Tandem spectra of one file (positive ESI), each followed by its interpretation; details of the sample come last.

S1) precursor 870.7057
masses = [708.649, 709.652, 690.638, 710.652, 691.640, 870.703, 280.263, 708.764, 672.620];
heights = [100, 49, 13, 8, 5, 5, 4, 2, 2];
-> Likely formula C50H95NO10 ([M+H]+, ion C50H96NO10+). Elutes at 19.3 min.
Peak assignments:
- m/z 280.263 C18H34NO+
- m/z 690.638 C44H84NO4+ (loss of C6H12O6)
- m/z 708.649 C44H86NO5+ (loss of C6H10O5)
- m/z 870.703 C50H96NO10+ precursor

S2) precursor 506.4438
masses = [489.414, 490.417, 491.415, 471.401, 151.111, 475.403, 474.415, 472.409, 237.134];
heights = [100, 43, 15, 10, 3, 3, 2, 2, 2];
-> Losses from the precursor: NH3 to 489.414. Tentative formulas, best first: C28H60NO6+ 0.73. Top candidate: [M+NH4]+ of C28H56O6. Assuming C28H60NO6+: assigned ions: 489.414 C28H57O6+, 471.401 C28H55O5+. Elutes at 19.3 min.

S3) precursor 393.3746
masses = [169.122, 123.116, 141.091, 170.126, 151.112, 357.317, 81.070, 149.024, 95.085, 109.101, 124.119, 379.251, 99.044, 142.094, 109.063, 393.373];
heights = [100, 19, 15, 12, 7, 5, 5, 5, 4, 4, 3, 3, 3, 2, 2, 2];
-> Likely formula C26H48O2 ([M+H]+, ion C26H49O2+). Elutes at 19.3 min.
Peak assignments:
- m/z 81.070 C6H9+
- m/z 123.116 C9H15+
- m/z 141.091 C8H13O2+
- m/z 151.112 C10H15O+
- m/z 169.122 C10H17O2+
- m/z 393.373 C26H49O2+ precursor

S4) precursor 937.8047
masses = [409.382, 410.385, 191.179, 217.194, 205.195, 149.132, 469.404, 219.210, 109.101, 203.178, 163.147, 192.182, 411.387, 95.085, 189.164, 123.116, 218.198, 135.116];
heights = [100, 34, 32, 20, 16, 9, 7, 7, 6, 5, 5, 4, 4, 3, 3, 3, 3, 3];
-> Best ion formula, uncertain: C64H105O4+. Elutes at 19.3 min.
Peak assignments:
- m/z 109.101 C8H13+
- m/z 149.132 C11H17+
- m/z 163.147 C12H19+
- m/z 191.179 C14H23+
- m/z 203.178 C15H23+
- m/z 205.195 C15H25+
- m/z 217.194 C16H25+
- m/z 219.210 C16H27+
- m/z 409.382 C30H49+
- m/z 469.404 C32H53O2+
Possible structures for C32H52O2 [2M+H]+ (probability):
- CC(=O)OC1CCC2(C)C(CCC3(C)C2CC=C2C4C(C)C(C)CCC4(C)CCC23C)C1(C)C (0.09)
- beta-amyrin acetate, CC(=O)OC1CCC2(C)C(CCC3(C)C2CC=C2C4CC(C)(C)CCC4(C)CCC23C)C1(C)C (0.06)
- other (0.85)

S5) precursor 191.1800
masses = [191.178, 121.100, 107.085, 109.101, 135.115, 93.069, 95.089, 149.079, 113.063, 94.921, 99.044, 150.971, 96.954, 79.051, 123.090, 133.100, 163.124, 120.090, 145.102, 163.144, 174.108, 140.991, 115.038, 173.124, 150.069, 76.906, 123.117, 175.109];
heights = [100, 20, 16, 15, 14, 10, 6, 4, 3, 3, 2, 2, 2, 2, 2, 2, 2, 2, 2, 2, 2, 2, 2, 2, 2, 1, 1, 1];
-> The ion is C14H23+. A better scan would help confirm this. Elutes at 19.3 min.
Peak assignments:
- m/z 93.069 C7H9+ (loss of C7H14)
- m/z 107.085 C8H11+ (loss of C6H12)
- m/z 109.101 C8H13+ (loss of C6H10)
- m/z 121.100 C9H13+ (loss of C5H10)
- m/z 123.117 C9H15+ (loss of C5H8)
- m/z 133.100 C10H13+ (loss of C4H10)
- m/z 135.115 C10H15+ (loss of C4H8)
- m/z 191.178 C14H23+ precursor

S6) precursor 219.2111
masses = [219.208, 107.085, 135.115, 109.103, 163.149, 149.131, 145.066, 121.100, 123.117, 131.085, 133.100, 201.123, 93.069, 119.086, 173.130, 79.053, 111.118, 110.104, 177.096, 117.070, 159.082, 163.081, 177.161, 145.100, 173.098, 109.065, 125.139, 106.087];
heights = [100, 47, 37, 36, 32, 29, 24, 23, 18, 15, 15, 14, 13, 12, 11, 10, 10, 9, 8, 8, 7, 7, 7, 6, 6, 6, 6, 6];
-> Best ion formula, uncertain: C16H27+. Elutes at 19.3 min.
Peak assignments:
- m/z 79.053 C6H7+ (loss of C10H20)
- m/z 93.069 C7H9+ (loss of C9H18)
- m/z 107.085 C8H11+ (loss of C8H16)
- m/z 109.103 C8H13+ (loss of C8H14)
- m/z 111.118 C8H15+ (loss of C8H12)
- m/z 119.086 C9H11+ (loss of C7H16)
- m/z 121.100 C9H13+ (loss of C7H14)
- m/z 123.117 C9H15+ (loss of C7H12)
- m/z 133.100 C10H13+ (loss of C6H14)
- m/z 135.115 C10H15+ (loss of C6H12)
- m/z 149.131 C11H17+ (loss of C5H10)
- m/z 163.149 C12H19+ (loss of C4H8)
- m/z 219.208 C16H27+ precursor

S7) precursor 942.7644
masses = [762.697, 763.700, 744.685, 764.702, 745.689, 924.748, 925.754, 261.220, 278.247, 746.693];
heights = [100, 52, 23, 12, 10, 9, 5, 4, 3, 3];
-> Tentatively the lipid HexCer 48:2;O5 (C54H103NO11, [M+H]+). Elutes at 19.4 min.
Peak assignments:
- m/z 744.685 C48H90NO4+ (loss of C6H14O7)
- m/z 762.697 C48H92NO5+ (loss of C6H12O6)
- m/z 763.700 C52H91O3+ (loss of C2H13NO8)
- m/z 924.748 C54H102NO10+ (loss of H2O)

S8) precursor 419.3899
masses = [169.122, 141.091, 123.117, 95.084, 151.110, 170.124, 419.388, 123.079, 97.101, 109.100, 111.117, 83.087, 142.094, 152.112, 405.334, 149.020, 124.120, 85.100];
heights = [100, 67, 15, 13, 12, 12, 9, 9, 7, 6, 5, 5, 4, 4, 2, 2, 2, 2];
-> Likely formula C28H50O2 ([M+H]+, ion C28H51O2+). Elutes at 19.4 min.
Peak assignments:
- m/z 83.087 C6H11+
- m/z 95.084 C7H11+
- m/z 97.101 C7H13+
- m/z 109.100 C8H13+
- m/z 111.117 C8H15+
- m/z 123.079 C8H11O+
- m/z 123.117 C9H15+
- m/z 141.091 C8H13O2+
- m/z 151.110 C10H15O+
- m/z 169.122 C10H17O2+
- m/z 419.388 C28H51O2+ precursor
Possible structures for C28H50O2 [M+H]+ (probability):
- [(Z)-octadec-9-enyl] 3-cyclohexyl-2-methylprop-2-enoate, CCCCCCCCC=CCCCCCCCCOC(=O)C(C)=CC1CCCCC1 (0.16)
- CCCCCCCCC=CCCCCCCCCOC(=O)C1C(C=C(C)C)C1(C)C (in silico) (0.09)
- other (0.75)

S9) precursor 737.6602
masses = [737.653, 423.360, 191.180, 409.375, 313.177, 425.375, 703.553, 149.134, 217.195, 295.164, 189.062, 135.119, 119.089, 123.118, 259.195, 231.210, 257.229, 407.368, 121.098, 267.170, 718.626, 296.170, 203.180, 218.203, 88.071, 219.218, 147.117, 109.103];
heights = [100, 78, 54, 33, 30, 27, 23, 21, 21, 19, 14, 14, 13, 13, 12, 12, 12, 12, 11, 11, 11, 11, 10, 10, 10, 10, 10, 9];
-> By mass alone: 149.134 C11H17+, 123.118 C9H15+, 109.103 C8H13+. Elutes at 19.4 min.

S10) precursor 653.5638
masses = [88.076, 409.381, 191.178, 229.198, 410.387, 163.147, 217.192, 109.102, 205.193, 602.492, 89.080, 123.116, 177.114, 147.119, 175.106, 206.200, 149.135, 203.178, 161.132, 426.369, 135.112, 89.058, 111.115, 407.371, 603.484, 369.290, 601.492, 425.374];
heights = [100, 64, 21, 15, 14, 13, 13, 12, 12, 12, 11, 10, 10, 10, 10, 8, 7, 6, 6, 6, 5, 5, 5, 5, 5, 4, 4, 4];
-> By mass alone: 109.102 C8H13+, 88.076 C4H10NO+. Elutes at 19.4 min.

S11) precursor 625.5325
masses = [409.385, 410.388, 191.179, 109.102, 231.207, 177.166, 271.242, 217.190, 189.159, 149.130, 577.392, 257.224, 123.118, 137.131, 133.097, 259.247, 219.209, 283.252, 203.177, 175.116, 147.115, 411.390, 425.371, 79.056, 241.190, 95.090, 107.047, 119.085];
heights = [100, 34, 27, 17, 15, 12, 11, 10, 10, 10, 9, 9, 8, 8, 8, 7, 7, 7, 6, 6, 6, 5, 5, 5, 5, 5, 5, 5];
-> Best ion formula, uncertain: C40H69N2O3+. Another ion of the same compound would help confirm this. Elutes at 19.4 min.
Peak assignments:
- m/z 79.056 C6H7+
- m/z 107.047 C2H7N2O3+
- m/z 109.102 C8H13+
- m/z 119.085 C9H11+
- m/z 123.118 C9H15+
- m/z 133.097 C5H13N2O2+
- m/z 137.131 C10H17+
- m/z 147.115 C11H15+
- m/z 149.130 C6H17N2O2+
- m/z 189.159 C9H21N2O2+
- m/z 191.179 C14H23+
- m/z 217.190 C11H25N2O2+
- m/z 241.190 C13H25N2O2+
- m/z 271.242 C20H31+
- m/z 409.385 C30H49+
- m/z 425.371 C25H49N2O3+

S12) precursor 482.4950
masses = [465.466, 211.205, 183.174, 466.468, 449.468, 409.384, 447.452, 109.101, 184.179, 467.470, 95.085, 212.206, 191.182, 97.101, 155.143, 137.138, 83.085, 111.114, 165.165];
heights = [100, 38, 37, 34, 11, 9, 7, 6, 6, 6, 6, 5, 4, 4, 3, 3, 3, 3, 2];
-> Likely formula C31H60O2 ([M+NH4]+, ion C31H64NO2+). Class: Organooxygen compounds. Elutes at 19.4 min.
Peak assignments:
- m/z 95.085 C7H11+
- m/z 109.101 C8H13+
- m/z 183.174 C12H23O+
- m/z 211.205 C14H27O+
- m/z 447.452 C31H59O+ (loss of H2O + NH3)
- m/z 465.466 C31H61O2+ (loss of NH3)

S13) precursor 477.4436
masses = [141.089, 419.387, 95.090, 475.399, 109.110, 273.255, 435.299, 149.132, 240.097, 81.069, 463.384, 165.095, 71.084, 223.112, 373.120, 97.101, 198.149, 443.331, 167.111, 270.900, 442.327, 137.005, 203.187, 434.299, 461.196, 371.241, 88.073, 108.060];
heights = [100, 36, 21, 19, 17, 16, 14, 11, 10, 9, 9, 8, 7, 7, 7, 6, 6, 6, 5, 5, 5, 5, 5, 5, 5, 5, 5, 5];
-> Best ion formula, uncertain: C30H57N2O2+. Another ion of the same compound would help confirm this. Elutes at 19.5 min.
Peak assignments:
- m/z 71.084 C5H11+
- m/z 81.069 C6H9+
- m/z 97.101 C7H13+
- m/z 141.089 C8H13O2+
- m/z 149.132 C11H17+
- m/z 198.149 C11H20NO2+
- m/z 419.387 C28H51O2+ (loss of C2H6N2)

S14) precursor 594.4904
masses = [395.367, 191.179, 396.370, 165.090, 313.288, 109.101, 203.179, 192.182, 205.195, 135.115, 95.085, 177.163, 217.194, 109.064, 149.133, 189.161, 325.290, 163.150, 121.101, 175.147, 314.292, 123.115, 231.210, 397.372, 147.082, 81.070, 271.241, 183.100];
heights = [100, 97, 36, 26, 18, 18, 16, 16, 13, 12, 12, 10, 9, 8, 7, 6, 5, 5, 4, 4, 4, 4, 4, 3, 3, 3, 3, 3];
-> Best ion formula, uncertain: C39H64NO3+. Elutes at 19.6 min.
Peak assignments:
- m/z 95.085 C7H11+
- m/z 109.064 C7H9O+
- m/z 109.101 C8H13+
- m/z 121.101 C9H13+
- m/z 135.115 C10H15+
- m/z 149.133 C11H17+
- m/z 165.090 C10H13O2+
- m/z 175.147 C13H19+
- m/z 177.163 C13H21+
- m/z 189.161 C14H21+
- m/z 191.179 C14H23+
- m/z 203.179 C15H23+
- m/z 205.195 C15H25+
- m/z 217.194 C16H25+
- m/z 313.288 C23H37+
- m/z 325.290 C24H37+
- m/z 395.367 C29H47+ (loss of C10H17NO3)

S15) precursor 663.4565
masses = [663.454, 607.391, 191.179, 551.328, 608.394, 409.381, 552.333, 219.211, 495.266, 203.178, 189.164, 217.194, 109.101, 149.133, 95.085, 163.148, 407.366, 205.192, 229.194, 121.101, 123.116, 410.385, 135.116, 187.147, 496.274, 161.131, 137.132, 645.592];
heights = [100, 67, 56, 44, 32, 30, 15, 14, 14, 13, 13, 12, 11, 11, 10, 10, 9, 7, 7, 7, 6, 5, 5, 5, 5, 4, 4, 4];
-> Best ion formula, uncertain: C42H64O4P+. Elutes at 19.7 min.
Peak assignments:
- m/z 95.085 C7H11+
- m/z 109.101 C8H13+
- m/z 121.101 C9H13+
- m/z 123.116 C9H15+
- m/z 135.116 C10H15+
- m/z 137.132 C10H17+
- m/z 149.133 C11H17+
- m/z 161.131 C12H17+
- m/z 163.148 C12H19+
- m/z 187.147 C14H19+
- m/z 189.164 C14H21+
- m/z 191.179 C14H23+
- m/z 203.178 C15H23+
- m/z 205.192 C15H25+
- m/z 217.194 C16H25+
- m/z 219.211 C16H27+
- m/z 229.194 C17H25+
- m/z 409.381 C30H49+
- m/z 495.266 C30H40O4P+ (loss of C12H24)
- m/z 551.328 C34H48O4P+ (loss of C8H16)
- m/z 607.391 C38H56O4P+ (loss of C4H8)
- m/z 663.454 C42H64O4P+ precursor
Possible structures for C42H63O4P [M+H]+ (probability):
- Tris(2,4-di-tert-butylphenyl)phosphate, CC(C)(C)c1ccc(OP(=O)(Oc2ccc(C(C)(C)C)cc2C(C)(C)C)Oc2ccc(C(C)(C)C)cc2C(C)(C)C)c(C(C)(C)C)c1 (0.31)
- other (0.69)

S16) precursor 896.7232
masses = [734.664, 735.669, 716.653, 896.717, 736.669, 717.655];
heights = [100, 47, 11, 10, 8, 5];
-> Losses from the precursor: C6H10O5 to 734.664, C6H12O6 to 716.653. Elutes at 19.7 min.

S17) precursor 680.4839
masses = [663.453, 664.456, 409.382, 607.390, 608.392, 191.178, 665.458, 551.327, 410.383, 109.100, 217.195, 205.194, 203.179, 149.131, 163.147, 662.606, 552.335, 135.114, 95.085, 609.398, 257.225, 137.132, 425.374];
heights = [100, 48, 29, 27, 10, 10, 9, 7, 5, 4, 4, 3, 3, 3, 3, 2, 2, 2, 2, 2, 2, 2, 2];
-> [M+NH4]+ of C42H63O4P; best candidate, uncertain: Tris(2,4-di-tert-butylphenyl)phosphate, CC(C)(C)c1ccc(OP(=O)(Oc2ccc(C(C)(C)C)cc2C(C)(C)C)Oc2ccc(C(C)(C)C)cc2C(C)(C)C)c(C(C)(C)C)c1. Elutes at 19.7 min.
Peak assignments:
- m/z 191.178 C14H23+
- m/z 409.382 C30H49+
- m/z 551.327 C34H48O4P+ (loss of C8H19N)
- m/z 607.390 C38H56O4P+ (loss of C4H11N)
- m/z 663.453 C42H64O4P+ (loss of NH3)
Possible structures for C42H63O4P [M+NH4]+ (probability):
- Tris(2,4-di-tert-butylphenyl)phosphate, CC(C)(C)c1ccc(OP(=O)(Oc2ccc(C(C)(C)C)cc2C(C)(C)C)Oc2ccc(C(C)(C)C)cc2C(C)(C)C)c(C(C)(C)C)c1 (0.64)
- other (0.36)

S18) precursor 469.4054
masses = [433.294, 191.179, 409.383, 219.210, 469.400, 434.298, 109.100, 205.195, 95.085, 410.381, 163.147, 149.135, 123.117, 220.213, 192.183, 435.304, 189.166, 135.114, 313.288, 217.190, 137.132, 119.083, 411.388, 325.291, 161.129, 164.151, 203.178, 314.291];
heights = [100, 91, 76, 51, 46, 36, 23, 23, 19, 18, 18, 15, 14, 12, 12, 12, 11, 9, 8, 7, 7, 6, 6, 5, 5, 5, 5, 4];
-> Likely formula C32H52O2 ([M+H]+, ion C32H53O2+). Class: Prenol lipids. Elutes at 19.8 min.
Peak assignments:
- m/z 95.085 C7H11+
- m/z 109.100 C8H13+
- m/z 123.117 C9H15+
- m/z 137.132 C10H17+
- m/z 163.147 C12H19+
- m/z 191.179 C14H23+
- m/z 203.178 C15H23+
- m/z 205.195 C15H25+
- m/z 219.210 C16H27+
- m/z 313.288 C23H37+ (loss of C9H16O2)
- m/z 325.291 C24H37+ (loss of C8H16O2)
- m/z 409.383 C30H49+ (loss of C2H4O2)
- m/z 469.400 C32H53O2+ precursor
Possible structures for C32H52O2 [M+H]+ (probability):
- beta-amyrin acetate, CC(=O)OC1CCC2(C)C(CCC3(C)C2CC=C2C4CC(C)(C)CCC4(C)CCC23C)C1(C)C (0.07)
- CC(=O)OC1CCC2(C)C(CCC3(C)C2CC=C2C4C(C)C(C)CCC4(C)CCC23C)C1(C)C (0.07)
- other (0.86)

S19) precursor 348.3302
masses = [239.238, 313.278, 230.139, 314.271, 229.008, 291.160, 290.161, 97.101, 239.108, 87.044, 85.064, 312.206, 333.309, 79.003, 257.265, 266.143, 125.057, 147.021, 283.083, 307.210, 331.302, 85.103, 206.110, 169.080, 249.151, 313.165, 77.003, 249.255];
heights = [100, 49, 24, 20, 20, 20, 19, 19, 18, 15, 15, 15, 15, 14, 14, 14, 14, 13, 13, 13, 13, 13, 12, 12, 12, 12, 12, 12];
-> Losses from the precursor: NH3 to 331.302, C3H9NO2 to 257.265. By mass alone: 97.101 C7H13+, 87.044 C4H7O2+, 85.103 C6H13+. Elutes at 19.9 min.

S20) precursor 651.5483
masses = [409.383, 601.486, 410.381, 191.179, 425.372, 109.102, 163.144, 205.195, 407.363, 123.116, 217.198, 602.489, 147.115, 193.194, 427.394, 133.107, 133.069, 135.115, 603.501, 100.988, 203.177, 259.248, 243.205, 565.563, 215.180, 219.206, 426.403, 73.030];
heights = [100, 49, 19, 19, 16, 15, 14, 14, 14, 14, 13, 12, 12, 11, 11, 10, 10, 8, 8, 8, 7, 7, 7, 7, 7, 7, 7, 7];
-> By mass alone: 109.102 C8H13+, 73.030 C3H5O2+. Elutes at 20.0 min.

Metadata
Acquired on: Maxis II q-TOF
Preparation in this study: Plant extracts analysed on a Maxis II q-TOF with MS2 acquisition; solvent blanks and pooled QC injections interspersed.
Sample metadata: run type: pooled QC
Data set: Various plant parts
